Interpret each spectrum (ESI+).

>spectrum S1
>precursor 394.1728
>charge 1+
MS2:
1) 86.097   28
2) 87.055   54 C3H7N2O+
3) 115.050   128 C4H7N2O2+
4) 120.081   1000 C8H10N+
5) 127.050   25
6) 133.061   45 C4H9N2O3+
7) 166.086   21
8) 172.072   36
9) 177.102   254 C10H13N2O+
10) 190.082   56 C6H12N3O4+
11) 205.097   104 C11H13N2O2+
12) 217.098   31
13) 223.108   44 C11H15N2O3+
14) 262.119   54 C13H16N3O3+
15) 280.130   37
16) 291.145   82 C14H19N4O3+
17) 319.140   37
18) 376.160   50
END
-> [M+H]+ of C17H23N5O6; a weak lead is NCC(=O)NC(Cc1ccccc1)C(=O)NCC(=O)NCC(=O)NCC(=O)O or something close to it. Elutes at 0.7 min.
Ranked candidates for C17H23N5O6 [M+H]+: NCC(=O)NC(Cc1ccccc1)C(=O)NCC(=O)NCC(=O)NCC(=O)O, p=34% | none of these, p=66%

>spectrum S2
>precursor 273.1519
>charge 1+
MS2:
1) 81.070   49 C6H9+
2) 83.049   58 C5H7O+
3) 84.045   60
4) 87.044   102 C4H7O2+
5) 88.048   57
6) 91.054   67 C7H7+
7) 93.070   672 C7H9+
8) 95.049   260 C6H7O+
9) 95.086   98 C7H11+
10) 98.097   66
11) 99.044   1000 C5H7O2+
12) 101.060   34
13) 105.070   85 C8H9+
14) 107.086   57 C8H11+
15) 109.065   330 C7H9O+
16) 109.102   57 C8H13+
17) 111.081   55 C7H11O+
18) 114.091   206
19) 123.080   44
20) 133.101   465
21) 135.080   250 C9H11O+
22) 142.087   70
23) 144.065   34
24) 151.112   340 C10H15O+
25) 153.091   229 C9H13O2+
26) 159.117   40
27) 160.097   201
28) 169.122   300 C10H17O2+
29) 175.112   67 C12H15O+ loss of C2H10O2S
30) 181.099   49
31) 193.122   127 C12H17O2+ loss of C2H8OS
32) 211.133   416 C12H19O3+ loss of C2H6S
33) 213.124   53
34) 219.138   37
35) 255.134   47
36) 273.153   494 C14H25O3S+ (precursor)
END
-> Best ion formula, uncertain: C14H25O3S+. Elutes at 2.0 min.

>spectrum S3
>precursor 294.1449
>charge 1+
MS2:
1) 90.055   74 C3H8NO2+
2) 120.081   1000 C8H10N+
3) 132.081   22
4) 147.076   109 C5H11N2O3+
5) 177.102   120 C10H13N2O+
6) 205.097   117 C11H13N2O2+ loss of C3H7NO2
END
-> [M+H]+ of C14H19N3O4; a weak lead is Ala-Gly-Phe, CC(N)C(=O)NCC(=O)NC(Cc1ccccc1)C(=O)O or something close to it. Elutes at 2.6 min.

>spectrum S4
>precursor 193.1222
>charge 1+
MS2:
1) 79.054   22
2) 81.070   29
3) 87.044   210 C4H7O2+
4) 91.054   86 C7H7+
5) 93.070   183 C7H9+
6) 95.049   48 C6H7O+ loss of C6H10O
7) 95.086   35
8) 99.044   52 C5H7O2+ loss of C7H10
9) 105.070   356 C8H9+ loss of C4H8O2
10) 107.086   154 C8H11+ loss of C4H6O2
11) 109.065   37
12) 109.101   36
13) 117.055   25
14) 117.070   23
15) 119.049   121 C8H7O+ loss of C4H10O
16) 119.086   175 C9H11+ loss of C3H6O2
17) 120.052   53
18) 121.065   41 C8H9O+ loss of C4H8O
19) 123.080   60
20) 131.086   64 C10H11+ loss of C2H6O2
21) 133.065   46 C9H9O+ loss of C3H8O
22) 133.101   1000
23) 135.080   217 C9H11O+ loss of C3H6O
24) 135.117   36
25) 142.078   54
26) 147.081   70 C10H11O+ loss of C2H6O
27) 147.117   385 C11H15+ loss of CH2O2
28) 151.075   22
29) 151.085   23
30) 151.112   100 C10H15O+ loss of C2H2O
31) 157.101   113 C12H13+ loss of 2 H2O
32) 160.088   39
33) 165.128   32
34) 175.073   24
35) 175.112   318 C12H15O+ loss of H2O
36) 193.122   146 C12H17O2+ (precursor)
END
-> Likely Jasmonic acid, CCC=CCC1C(=O)CCC1CC(=O)O or a close isomer (C12H18O3, [M+H-H2O]+). Elutes at 2.7 min.
Ranked candidates for C12H18O3 [M+H-H2O]+: Jasmonic acid, CCC=CCC1C(=O)CCC1CC(=O)O, p=22% | none of these, p=78%

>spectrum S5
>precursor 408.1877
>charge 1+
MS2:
1) 84.081   25
2) 87.055   155 C3H7N2O+
3) 90.055   582 C3H8NO2+
4) 102.055   23
5) 115.050   350 C4H7N2O2+
6) 120.081   1000 C8H10N+
7) 129.102   30
8) 130.159   68 C8H20N+
9) 132.081   36
10) 147.076   248 C5H11N2O3+
11) 159.076   49 C6H11N2O3+
12) 177.102   883 C10H13N2O+
13) 189.103   79 C11H13N2O+
14) 204.098   346 C7H14N3O4+
15) 205.097   267 C11H13N2O2+
16) 214.082   58 C8H12N3O4+
17) 215.083   26
18) 217.097   51 C12H13N2O2+
19) 243.110   24
20) 244.109   42 C13H14N3O2+
21) 262.119   144 C13H16N3O3+
22) 274.119   28
23) 291.145   65 C14H19N4O3+
24) 319.141   47 C15H19N4O4+ loss of C3H7NO2
25) 361.152   39
26) 390.178   126 C18H24N5O5+ loss of H2O
27) 391.150   25
END
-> [M+H]+ of C18H25N5O6; a weak lead is CC(N)C(=O)NCC(=O)NCC(=O)NC(Cc1ccccc1)C(=O)NCC(=O)O or something close to it. Class: Polypeptides. Elutes at 2.9 min.

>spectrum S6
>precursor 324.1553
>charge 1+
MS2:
1) 87.055   116 C3H7N2O+
2) 120.081   501 C8H10N+
3) 144.081   61 C10H10N+
4) 162.091   156 C10H12NO+
5) 177.102   23
6) 207.113   1000 C11H15N2O2+
7) 235.108   103 C12H15N2O3+ loss of C3H7NO2
8) 237.123   45 C12H17N2O3+ loss of C3H5NO2
9) 271.099   21
END
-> [M+H]+ of C15H21N3O5; a weak lead is Ser-Phe-Ala, CC(NC(=O)C(Cc1ccccc1)NC(=O)C(N)CO)C(=O)O or something close to it. Class: Polypeptides. Elutes at 3.2 min.
Ranked candidates for C15H21N3O5 [M+H]+: Ser-Phe-Ala, CC(NC(=O)C(Cc1ccccc1)NC(=O)C(N)CO)C(=O)O, p=38% | none of these, p=62%

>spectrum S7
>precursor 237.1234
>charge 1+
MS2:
1) 81.070   24
2) 93.070   22
3) 95.049   25
4) 99.044   117 C5H7O2+
5) 107.086   21
6) 109.065   82 C7H9O+
7) 119.086   23
8) 120.081   1000 C8H10N+
9) 121.065   41 C8H9O+
10) 131.085   24
11) 137.096   52 C9H13O+
12) 149.096   36
13) 159.080   21
14) 161.096   29
15) 163.075   43 C10H11O2+ loss of C2H6N2O
16) 177.103   318 C10H13N2O+ loss of C2H4O2
17) 177.128   23
18) 179.107   20
19) 180.102   585 C10H14NO2+ loss of C2H3NO
20) 191.106   29
21) 205.097   22
22) 219.103   29
23) 219.136   34
24) 237.125   57 C12H17N2O3+ (precursor)
END
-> Likely methyl (2S)-2-[(2-aminoacetyl)amino]-3-phenylpropanoate, COC(=O)C(Cc1ccccc1)NC(=O)CN or a close isomer (C12H16N2O3, [M+H]+). Class: Carboxylic acids and derivatives. Elutes at 3.7 min.
Ranked candidates for C12H16N2O3 [M+H]+: methyl (2S)-2-[(2-aminoacetyl)amino]-3-phenylpropanoate, COC(=O)C(Cc1ccccc1)NC(=O)CN, p=72% | none of these, p=28%

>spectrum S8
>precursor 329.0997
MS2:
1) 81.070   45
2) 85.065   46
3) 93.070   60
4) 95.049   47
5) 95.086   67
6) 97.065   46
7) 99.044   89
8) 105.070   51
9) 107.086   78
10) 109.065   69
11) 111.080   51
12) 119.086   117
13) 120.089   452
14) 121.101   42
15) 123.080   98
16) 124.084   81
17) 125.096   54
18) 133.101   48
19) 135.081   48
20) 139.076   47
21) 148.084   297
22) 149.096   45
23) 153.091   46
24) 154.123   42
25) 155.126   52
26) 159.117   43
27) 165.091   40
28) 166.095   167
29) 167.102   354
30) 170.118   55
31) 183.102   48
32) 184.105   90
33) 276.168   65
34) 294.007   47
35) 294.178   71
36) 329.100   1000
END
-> Best ion formula, uncertain: C13H22KO7+. This ion alone may not settle the call. Much of the strong signal is not assigned to this ion. Elutes at 6.8 min.

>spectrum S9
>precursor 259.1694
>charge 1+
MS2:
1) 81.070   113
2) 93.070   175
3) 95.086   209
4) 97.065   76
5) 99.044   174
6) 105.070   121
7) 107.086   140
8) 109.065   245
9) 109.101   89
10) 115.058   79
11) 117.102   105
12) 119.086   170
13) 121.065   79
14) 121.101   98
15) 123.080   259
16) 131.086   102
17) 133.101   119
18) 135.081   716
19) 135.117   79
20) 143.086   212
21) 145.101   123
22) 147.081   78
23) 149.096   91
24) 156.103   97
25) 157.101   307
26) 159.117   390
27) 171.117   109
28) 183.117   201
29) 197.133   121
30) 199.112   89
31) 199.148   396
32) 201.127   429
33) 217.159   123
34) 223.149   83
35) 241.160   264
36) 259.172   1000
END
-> Precursor loses H2O to 241.160, 2 H2O to 223.149, C2H2O to 217.159, C2H4O2 to 199.148. Low-mass fragments fit 171.117 C13H15+, 159.117 C12H15+, 157.101 C12H13+, 149.096 C10H13O+, 145.101 C11H13+, 143.086 C11H11+, 135.117 C10H15+, 135.081 C9H11O+, 131.086 C10H11+, 121.065 C8H9O+, 119.086 C9H11+, 109.101 C8H13+, 109.065 C7H9O+, 107.086 C8H11+, 105.070 C8H9+, 99.044 C5H7O2+, 97.065 C6H9O+, 95.086 C7H11+, 93.070 C7H9+, 81.070 C6H9+. Elutes at 7.2 min.

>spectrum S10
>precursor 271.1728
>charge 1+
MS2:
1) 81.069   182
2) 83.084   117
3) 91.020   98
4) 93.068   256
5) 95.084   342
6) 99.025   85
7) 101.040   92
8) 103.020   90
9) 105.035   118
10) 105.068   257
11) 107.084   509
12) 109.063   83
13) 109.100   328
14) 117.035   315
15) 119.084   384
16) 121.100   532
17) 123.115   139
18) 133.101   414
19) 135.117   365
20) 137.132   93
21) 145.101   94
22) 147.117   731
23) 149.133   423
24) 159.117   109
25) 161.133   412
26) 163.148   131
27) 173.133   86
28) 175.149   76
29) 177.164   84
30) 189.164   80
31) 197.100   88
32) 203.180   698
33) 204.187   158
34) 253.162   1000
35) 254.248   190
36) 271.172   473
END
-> Precursor loses H2O to 253.162. Formula candidates: C15H27O2S+ (score 0.67, explains 50%). Under C15H27O2S+: fragment formulas: 253.162 C15H25OS+, 203.180 C15H23+, 197.100 C11H17OS+, 189.164 C14H21+, 177.164 C13H21+, 175.149 C13H19+, 173.133 C13H17+, 163.148 C12H19+, 161.133 C12H17+, 159.117 C12H15+, 149.133 C11H17+, 147.117 C11H15+, 145.101 C11H13+, 137.132 C10H17+, 135.117 C10H15+. Elutes at 9.3 min.

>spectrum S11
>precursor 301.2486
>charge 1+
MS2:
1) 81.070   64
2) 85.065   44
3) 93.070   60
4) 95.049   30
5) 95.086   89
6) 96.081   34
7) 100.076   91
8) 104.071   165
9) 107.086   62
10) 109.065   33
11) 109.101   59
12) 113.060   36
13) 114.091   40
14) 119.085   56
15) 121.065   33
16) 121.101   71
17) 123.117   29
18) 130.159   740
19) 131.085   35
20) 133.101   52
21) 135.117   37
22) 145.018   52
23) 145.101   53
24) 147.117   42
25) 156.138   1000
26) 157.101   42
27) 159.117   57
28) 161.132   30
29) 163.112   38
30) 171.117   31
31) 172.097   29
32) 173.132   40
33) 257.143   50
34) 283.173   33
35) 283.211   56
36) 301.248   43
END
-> Formula candidates: C16H33N2O3+ (score 0.62, explains 89%). The first would be C16H32N2O3 as [M+H]+. Under C16H33N2O3+: fragment formulas: 159.117 C12H15+, 157.101 C12H13+, 156.138 C9H18NO+, 147.117 C11H15+, 145.101 C11H13+, 130.159 C8H20N+, 119.085 C9H11+, 109.101 C8H13+, 107.086 C8H11+, 104.071 C4H10NO2+, 100.076 C5H10NO+, 95.086 C7H11+, 93.070 C7H9+, 85.065 C5H9O+, 81.070 C6H9+. Elutes at 9.9 min.

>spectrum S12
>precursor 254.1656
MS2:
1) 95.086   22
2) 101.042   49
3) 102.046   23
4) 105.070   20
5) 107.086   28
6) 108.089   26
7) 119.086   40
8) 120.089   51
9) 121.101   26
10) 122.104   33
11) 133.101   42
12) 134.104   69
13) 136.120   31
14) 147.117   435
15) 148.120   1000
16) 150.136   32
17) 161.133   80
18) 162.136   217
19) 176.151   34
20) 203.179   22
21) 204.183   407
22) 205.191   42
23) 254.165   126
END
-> Best ion formula, uncertain: C15H25OS+. The selected precursor is its M+1 isotope peak. Elutes at 9.9 min.

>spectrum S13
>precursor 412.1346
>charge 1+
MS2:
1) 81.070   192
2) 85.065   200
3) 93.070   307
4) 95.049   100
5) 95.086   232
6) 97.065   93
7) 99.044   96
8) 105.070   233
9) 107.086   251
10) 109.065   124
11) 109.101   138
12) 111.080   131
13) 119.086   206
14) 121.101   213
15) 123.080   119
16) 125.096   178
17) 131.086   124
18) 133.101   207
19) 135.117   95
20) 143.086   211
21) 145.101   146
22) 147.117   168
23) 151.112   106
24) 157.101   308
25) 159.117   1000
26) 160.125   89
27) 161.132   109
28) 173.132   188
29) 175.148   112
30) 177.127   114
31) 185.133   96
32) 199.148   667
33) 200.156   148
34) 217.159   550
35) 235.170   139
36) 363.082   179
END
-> Low-mass fragments fit 173.132 C13H17+, 161.132 C12H17+, 159.117 C12H15+, 157.101 C12H13+, 151.112 C10H15O+, 147.117 C11H15+, 145.101 C11H13+, 143.086 C11H11+, 135.117 C10H15+, 131.086 C10H11+, 125.096 C8H13O+, 119.086 C9H11+, 111.080 C7H11O+, 109.101 C8H13+, 109.065 C7H9O+, 107.086 C8H11+, 105.070 C8H9+, 99.044 C5H7O2+, 97.065 C6H9O+, 95.086 C7H11+, 95.049 C6H7O+, 93.070 C7H9+, 85.065 C5H9O+, 81.070 C6H9+. Formula candidates: C17H22N3O9+ (score 0.18, explains 100%). Elutes at 10.4 min.

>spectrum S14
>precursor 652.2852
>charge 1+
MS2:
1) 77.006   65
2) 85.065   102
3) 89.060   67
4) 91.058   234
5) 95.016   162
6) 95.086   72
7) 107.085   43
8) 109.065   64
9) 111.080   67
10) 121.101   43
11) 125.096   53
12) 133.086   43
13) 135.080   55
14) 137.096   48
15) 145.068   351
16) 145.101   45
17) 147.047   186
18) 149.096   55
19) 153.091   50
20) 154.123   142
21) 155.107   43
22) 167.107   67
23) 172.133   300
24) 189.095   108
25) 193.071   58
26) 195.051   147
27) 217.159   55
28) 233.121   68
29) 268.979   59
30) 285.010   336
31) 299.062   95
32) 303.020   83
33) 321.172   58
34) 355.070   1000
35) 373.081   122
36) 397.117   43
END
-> Low-mass fragments fit 172.133 C9H18NO2+, 154.123 C9H16NO+, 153.091 C9H13O2+, 149.096 C10H13O+, 135.080 C9H11O+, 125.096 C8H13O+, 111.080 C7H11O+, 109.065 C7H9O+, 95.086 C7H11+, 89.060 C4H9O2+, 85.065 C5H9O+. Elutes at 11.4 min.

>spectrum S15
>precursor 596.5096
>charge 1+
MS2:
1) 81.070   66 C6H9+
2) 89.060   1000
3) 107.086   238 C8H11+
4) 119.085   52 C9H11+
5) 133.086   688
6) 133.101   86
7) 147.980   38
8) 151.112   64 C10H15O+
9) 163.111   49 C11H15O+
10) 177.112   194
11) 219.047   45
12) 219.954   42
13) 281.296   74
14) 282.278   226
15) 283.175   675 C12H27O7+
16) 299.305   80
17) 309.327   87
18) 310.311   197 C20H40NO+
19) 327.339   48
20) 472.369   53
21) 565.565   130
END
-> C32H70NO8+; most likely C32H66O8 as [M+NH4]+. No structure assigned. Elutes at 12.2 min.
Ranked candidates for C32H66O8 [M+NH4]+: CCCCCCCCCCCCCCCCCCOCCOCCOCCOCCOCCOCCOCCO, p=38% | none of these, p=62%

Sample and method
Source given for the study: environmental samples
MS platform: Q Exactive
Preparation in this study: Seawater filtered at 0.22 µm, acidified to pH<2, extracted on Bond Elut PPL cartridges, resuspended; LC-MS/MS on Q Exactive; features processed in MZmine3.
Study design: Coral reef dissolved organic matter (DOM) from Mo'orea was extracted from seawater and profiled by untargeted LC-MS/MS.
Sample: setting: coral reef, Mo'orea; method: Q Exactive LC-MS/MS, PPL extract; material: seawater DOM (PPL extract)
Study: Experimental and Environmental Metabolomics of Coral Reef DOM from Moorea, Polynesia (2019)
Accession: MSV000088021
